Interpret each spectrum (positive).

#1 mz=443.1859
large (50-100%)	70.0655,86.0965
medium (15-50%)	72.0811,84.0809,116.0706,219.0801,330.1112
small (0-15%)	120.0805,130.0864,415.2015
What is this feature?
Small ions: 130.0864 C6H12NO2+, 120.0805 C8H10N+, 116.0706 C5H10NO2+, 86.0965 C5H12N+, 84.0809 C5H10N+, 72.0811 C4H10N+, 70.0655 C4H8N+. Retention 2.3 min.

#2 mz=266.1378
large (50-100%)	100.0757 [C5H10NO+],165.1022,207.1128
medium (15-50%)	72.0810 [C4H10N+],107.0491 [C7H7O+],118.0862 [C5H12NO2+]
small (0-15%)	87.0441 [C4H7O2+],144.0807 [C10H10N+],225.1233,266.1381 [C14H20NO4+ (precursor)]
What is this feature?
Best ion formula, uncertain: C14H20NO4+. (p = 0.70). Retention 2.4 min.

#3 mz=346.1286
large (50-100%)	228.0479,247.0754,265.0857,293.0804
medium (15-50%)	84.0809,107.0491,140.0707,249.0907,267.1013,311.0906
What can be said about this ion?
Mass differences fit H2O + NH3 to 311.0906. Small ions: 140.0707 C7H10NO2+, 84.0809 C5H10N+. Retention 2.7 min.

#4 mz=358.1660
large (50-100%)	118.0863 [C5H12NO2+],358.1649 [C20H24NO5+ (precursor)]
medium (15-50%)	86.0966 [C5H12N+],89.0598,101.0598 [C5H9O2+],131.0492 [C9H7O+],204.0633,220.1335 [C13H18NO2+],223.0757 [C15H11O2+],249.0995 [C13H15NO4+•]
What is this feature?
Best ion formula, uncertain: C20H24NO5+. This ion alone may not settle the call. (p = 0.53). Retention 2.6 min.

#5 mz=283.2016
large (50-100%)	82.0653 [C5H8N+],283.2012 [C15H27N2O3+ (precursor)]
medium (15-50%)	55.0548 [C4H7+],84.0809 [C5H10N+],114.1277 [C7H16N+],184.1120 [C13H14N+ (loss of C2H13NO3)],185.1298,231.1378,237.1961 [C14H25N2O+ (loss of CH2O2)],266.1863
Best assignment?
Best ion formula, uncertain: C15H27N2O3+. (p = 0.57). Retention 2.5 min.

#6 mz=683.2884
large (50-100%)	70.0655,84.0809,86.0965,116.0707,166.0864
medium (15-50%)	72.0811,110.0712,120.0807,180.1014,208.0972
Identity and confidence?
Small ions: 120.0807 C8H10N+, 116.0707 C5H10NO2+, 110.0712 C5H8N3+, 86.0965 C5H12N+, 84.0809 C5H10N+, 72.0811 C4H10N+, 70.0655 C4H8N+. Retention 2.6 min.

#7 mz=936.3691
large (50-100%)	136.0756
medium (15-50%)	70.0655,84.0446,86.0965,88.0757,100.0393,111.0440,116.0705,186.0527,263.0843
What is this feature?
Small ions: 116.0705 C5H10NO2+, 100.0393 C4H6NO2+, 88.0757 C4H10NO+, 86.0965 C5H12N+, 84.0446 C4H6NO+, 70.0655 C4H8N+. Retention 2.6 min.

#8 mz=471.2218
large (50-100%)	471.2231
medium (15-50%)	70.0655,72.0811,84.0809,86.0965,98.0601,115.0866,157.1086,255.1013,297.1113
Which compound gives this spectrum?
Small ions: 115.0866 C5H11N2O+, 98.0601 C5H8NO+, 86.0965 C5H12N+, 84.0809 C5H10N+, 72.0811 C4H10N+, 70.0655 C4H8N+. Tentative formulas, best first: C24H31N4O6+ (score 0.23, explains 97%). Retention 2.5 min.

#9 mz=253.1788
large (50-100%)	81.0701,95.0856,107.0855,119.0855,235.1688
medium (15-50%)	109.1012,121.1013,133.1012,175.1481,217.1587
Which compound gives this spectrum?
Mass differences fit H2O to 235.1688, 2 H2O to 217.1587. Small ions: 119.0855 C9H11+, 109.1012 C8H13+, 107.0855 C8H11+, 95.0856 C7H11+, 81.0701 C6H9+. Retention 2.5 min.

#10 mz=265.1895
large (50-100%)	265.1909 [C15H25N2O2+ (precursor)]
medium (15-50%)	101.0598 [C5H9O2+],165.1384 [C10H17N2+],166.1227 [C10H16NO+ (loss of C5H9NO)]
small (0-15%)	55.0548 [C4H7+],83.0493 [C5H7O+],84.0809 [C5H10N+],87.0442 [C4H7O2+],164.1432 [C11H18N+],179.1543 [C11H19N2+ (loss of C4H6O2)]
Identity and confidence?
Best ion formula, uncertain: C15H25N2O2+. (p = 0.72). Retention 2.6 min.

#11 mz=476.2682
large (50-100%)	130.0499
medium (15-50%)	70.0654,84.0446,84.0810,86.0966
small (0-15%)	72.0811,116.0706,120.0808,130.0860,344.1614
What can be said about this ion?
Small ions: 130.0499 C5H8NO3+, 120.0808 C8H10N+, 116.0706 C5H10NO2+, 86.0966 C5H12N+, 84.0810 C5H10N+, 84.0446 C4H6NO+, 72.0811 C4H10N+, 70.0654 C4H8N+. Retention 2.7 min.

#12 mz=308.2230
large (50-100%)	308.2214 [C18H30NO3+ (precursor)]
small (0-15%)	55.0548 [C4H7+],81.0701 [C6H9+],84.0809 [C5H10N+],86.0965 [C5H12N+],101.0597 [C5H9O2+],107.0492 [C7H7O+],133.1012,146.0601 [C9H8NO+],209.1286
What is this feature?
Best ion formula, uncertain: C18H30NO3+. (p = 0.53). Retention 2.3 min.

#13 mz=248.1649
large (50-100%)	148.1120 [C10H14N+],248.1642 [C15H22NO2+ (precursor)]
medium (15-50%)	55.0547 [C4H7+],81.0701 [C6H9+],101.0598 [C5H9O2+],133.1011,195.1379 [C12H19O2+ (loss of C3H3N)],203.1429 [C14H19O+ (loss of CH3NO)],213.1479,231.1373 [C15H19O2+ (loss of NH3)]
Identity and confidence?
Best ion formula, uncertain: C15H22NO2+. (p = 0.84). Retention 2.3 min.
Structure candidates for C15H18O2 [M+NH4]+, most likely first: Dehydrocostus lactone, C=C1C(=O)OC2C1CCC(=C)C1CCC(=C)C12, p=0.18 | other, p=0.82

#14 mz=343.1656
large (50-100%)	86.0965 [C5H12N+],343.1662 [C19H23N2O4+ (precursor)]
medium (15-50%)	70.0654 [C4H8N+],72.0810 [C4H10N+],84.0809 [C5H10N+],116.0706 [C5H10NO2+],185.1648,213.1597,243.1126 [C14H15N2O2+]
small (0-15%)	168.1018 [C9H14NO2+]
What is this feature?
Best ion formula, uncertain: C19H23N2O4+. This ion alone may not settle the call. (p = 0.66). Retention 2.4 min.

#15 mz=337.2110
large (50-100%)	337.2119 [C18H29N2O4+ (precursor)]
medium (15-50%)	101.0598 [C5H9O2+],219.1497 [C13H19N2O+]
small (0-15%)	55.0548 [C4H7+],83.0493 [C5H7O+],84.0809 [C5H10N+],86.0966 [C5H12N+],116.0707 [C5H10NO2+],143.1180 [C7H15N2O+],237.1600 [C13H21N2O2+]
Annotation?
Best ion formula, uncertain: C18H29N2O4+. A better scan would help confirm this. (p = 0.71). Retention 2.5 min.

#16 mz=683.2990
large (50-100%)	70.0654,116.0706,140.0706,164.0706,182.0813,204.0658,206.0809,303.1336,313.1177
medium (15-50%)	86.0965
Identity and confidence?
Small ions: 140.0706 C7H10NO2+, 116.0706 C5H10NO2+, 86.0965 C5H12N+, 70.0654 C4H8N+. Retention 2.4 min.

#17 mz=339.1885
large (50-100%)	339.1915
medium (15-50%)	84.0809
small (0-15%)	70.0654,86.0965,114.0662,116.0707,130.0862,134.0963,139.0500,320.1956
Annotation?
Small ions: 139.0500 C6H7N2O2+, 134.0963 C9H12N+, 116.0707 C5H10NO2+, 86.0965 C5H12N+, 84.0809 C5H10N+, 70.0654 C4H8N+. Retention 2.4 min.

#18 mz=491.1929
large (50-100%)	257.0895
small (0-15%)	70.0654 [C4H8N+],72.0810 [C4H10N+],84.0809 [C5H10N+],86.0966 [C5H12N+],110.0715 [C5H8N3+],116.0705 [C5H10NO2+],120.0806 [C8H10N+],130.0863,258.0925
Identity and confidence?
Best ion formula, uncertain: C24H28N4NaO6+. (p = 0.66). Retention 2.4 min.

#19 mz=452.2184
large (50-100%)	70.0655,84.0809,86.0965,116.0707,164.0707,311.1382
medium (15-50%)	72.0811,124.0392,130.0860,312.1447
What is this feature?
Small ions: 116.0707 C5H10NO2+, 86.0965 C5H12N+, 84.0809 C5H10N+, 72.0811 C4H10N+, 70.0655 C4H8N+. Tentative formulas, best first: C25H30N3O5+ (score 0.24, explains 91%). Retention 2.6 min.

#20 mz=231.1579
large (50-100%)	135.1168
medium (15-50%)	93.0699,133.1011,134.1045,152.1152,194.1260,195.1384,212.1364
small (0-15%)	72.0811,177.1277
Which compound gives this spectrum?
Small ions: 72.0811 C4H10N+. Retention 2.3 min.

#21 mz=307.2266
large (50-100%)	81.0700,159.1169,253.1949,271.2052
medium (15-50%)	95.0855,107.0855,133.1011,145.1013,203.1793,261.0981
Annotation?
Mass differences fit 2 H2O to 271.2052, 3 H2O to 253.1949. Small ions: 159.1169 C12H15+, 145.1013 C11H13+, 107.0855 C8H11+, 95.0855 C7H11+, 81.0700 C6H9+. Retention 2.4 min.

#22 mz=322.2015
large (50-100%)	322.2015 [C18H28NO4+ (precursor)]
medium (15-50%)	101.0598 [C5H9O2+],138.0914 [C8H12NO+],204.1384 [C13H18NO+],222.1491 [C13H20NO2+],223.1444
small (0-15%)	55.0548 [C4H7+],150.0550 [C8H8NO2+],239.0590,299.0798
What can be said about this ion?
Best ion formula, uncertain: C18H28NO4+. (p = 0.55). Retention 2.3 min.

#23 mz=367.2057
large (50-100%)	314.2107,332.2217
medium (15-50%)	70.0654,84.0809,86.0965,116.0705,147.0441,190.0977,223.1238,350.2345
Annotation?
Small ions: 116.0705 C5H10NO2+, 86.0965 C5H12N+, 84.0809 C5H10N+, 70.0654 C4H8N+. Retention 2.4 min.

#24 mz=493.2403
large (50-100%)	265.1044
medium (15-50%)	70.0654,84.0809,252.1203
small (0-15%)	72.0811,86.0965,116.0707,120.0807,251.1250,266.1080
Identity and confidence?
Small ions: 120.0807 C8H10N+, 116.0707 C5H10NO2+, 86.0965 C5H12N+, 84.0809 C5H10N+, 72.0811 C4H10N+, 70.0654 C4H8N+. Retention 2.3 min.

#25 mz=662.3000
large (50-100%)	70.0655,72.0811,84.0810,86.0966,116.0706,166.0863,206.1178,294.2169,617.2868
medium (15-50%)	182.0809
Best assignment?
Small ions: 116.0706 C5H10NO2+, 86.0966 C5H12N+, 84.0810 C5H10N+, 72.0811 C4H10N+, 70.0655 C4H8N+. Retention 2.6 min.

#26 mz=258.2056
large (50-100%)	258.2060 [C14H28NO3+ (precursor)]
medium (15-50%)	223.1329,240.1956 [C14H26NO2+ (loss of H2O)]
small (0-15%)	70.0655 [C4H8N+],84.0809 [C5H10N+],105.0699 [C8H9+],177.1273 [C12H17O+ (loss of C2H11NO2)],195.1379 [C12H19O2+ (loss of C2H9NO)],205.1219,212.1284
Best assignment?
C14H28NO3+; most likely C14H27NO3 as [M+H]+. No structure assigned. (p = 0.71). Retention 2.3 min.

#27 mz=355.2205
large (50-100%)	355.2231 [C18H31N2O5+ (precursor)]
medium (15-50%)	70.0655 [C4H8N+],82.0654 [C5H8N+],84.0810 [C5H10N+]
small (0-15%)	72.0811 [C4H10N+],86.0966 [C5H12N+],116.0706 [C5H10NO2+],130.0863 [C6H12NO2+],309.2173 [C17H29N2O3+ (loss of CH2O2)],338.2695
Annotation?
C18H31N2O5+; most likely C18H30N2O5 as [M+H]+. No structure assigned. (p = 0.72). Retention 2.4 min.

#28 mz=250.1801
large (50-100%)	250.1798 [C15H24NO2+ (precursor)]
medium (15-50%)	150.1278 [C10H16N+]
small (0-15%)	55.0547 [C4H7+],59.0496 [C3H7O+],95.0855 [C7H11+],101.0598 [C5H9O2+],185.1325 [C14H17+ (loss of CH7NO2)],203.1430 [C14H19O+ (loss of CH5NO)],231.1381,233.1533 [C15H21O2+ (loss of NH3)]
Identity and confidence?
Best ion formula, uncertain: C15H24NO2+. (p = 0.85). Retention 2.5 min.

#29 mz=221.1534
large (50-100%)	179.1066 [C11H15O2+ (loss of C3H6)]
medium (15-50%)	105.0699 [C8H9+],175.1481 [C13H19+ (loss of CH2O2)]
small (0-15%)	69.0338 [C4H5O+],90.0549,119.0856 [C9H11+],123.0805 [C8H11O+ (loss of C6H10O)],180.1101,203.1430 [C14H19O+ (loss of H2O)],221.1529 [C14H21O2+ (precursor)]
Which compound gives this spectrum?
C14H21O2+; most likely C14H20O2 as [M+H]+. No structure assigned. (p = 0.82). Retention 2.5 min.
Structure candidates for C14H20O2 [M+H]+, most likely first: C=C1CC2(C=C(C)CCC2C(C)C)OC1=O, p=0.06 | Rhodocorane H, CC1=CC(=C2C(C)CCC2C(C)C)OC1=O, p=0.04 | CC(C)C1CC2(C)C(=CC(=O)CC2C)C1=O, p=0.04 | other, p=0.86

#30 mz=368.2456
large (50-100%)	332.2218 [C20H30NO3+ (loss of 2 H2O)],350.2333 [C20H32NO4+ (loss of H2O)],368.2451 [C20H34NO5+ (precursor)]
medium (15-50%)	290.2111 [C18H28NO2+ (loss of C2H6O3)],333.2263,351.2365
small (0-15%)	70.0655 [C4H8N+],84.0809 [C5H10N+],86.0966 [C5H12N+],116.0706 [C5H10NO2+]
Best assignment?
C20H34NO5+; most likely C20H33NO5 as [M+H]+. No structure assigned. (p = 0.82). Retention 2.6 min.

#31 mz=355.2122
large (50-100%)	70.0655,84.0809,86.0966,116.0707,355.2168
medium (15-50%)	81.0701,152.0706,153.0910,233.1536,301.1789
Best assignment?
Small ions: 116.0707 C5H10NO2+, 86.0966 C5H12N+, 84.0809 C5H10N+, 81.0701 C6H9+, 70.0655 C4H8N+. Tentative formulas, best first: C20H27N4O2+ (score 0.43, explains 95%). Retention 2.5 min.

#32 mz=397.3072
large (50-100%)	70.0654 [C4H8N+],72.0811 [C4H10N+],84.0809 [C5H10N+],86.0965 [C5H12N+]
medium (15-50%)	89.1074 [C4H13N2+],110.0713,116.0706 [C5H10NO2+],361.2011,379.2973 [C22H39N2O3+ (loss of H2O)],397.3073 [C22H41N2O4+ (precursor)]
What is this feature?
Best ion formula, uncertain: C22H41N2O4+. (p = 0.75). Retention 2.5 min.

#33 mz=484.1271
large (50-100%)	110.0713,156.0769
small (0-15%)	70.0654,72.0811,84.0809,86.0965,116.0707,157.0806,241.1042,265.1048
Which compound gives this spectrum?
Small ions: 116.0707 C5H10NO2+, 86.0965 C5H12N+, 84.0809 C5H10N+, 70.0654 C4H8N+. Retention 2.3 min.

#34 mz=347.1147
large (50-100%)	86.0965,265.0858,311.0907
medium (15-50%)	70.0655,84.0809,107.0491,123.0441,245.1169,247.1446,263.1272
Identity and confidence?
Small ions: 123.0441 C7H7O2+, 86.0965 C5H12N+, 84.0809 C5H10N+, 70.0655 C4H8N+. Retention 2.4 min.

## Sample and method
Organism or sample type: Mus musculus
Mass spectrometer: Q Exactive
Preparation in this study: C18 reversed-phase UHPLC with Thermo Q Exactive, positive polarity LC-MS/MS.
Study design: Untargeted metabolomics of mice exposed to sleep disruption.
Treatment: sleep disruption (group not specified)
Method: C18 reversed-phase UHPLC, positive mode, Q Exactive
Strain: C57BL/6N
Dataset: ONR MouseStudy
Tags: Sleep disruption
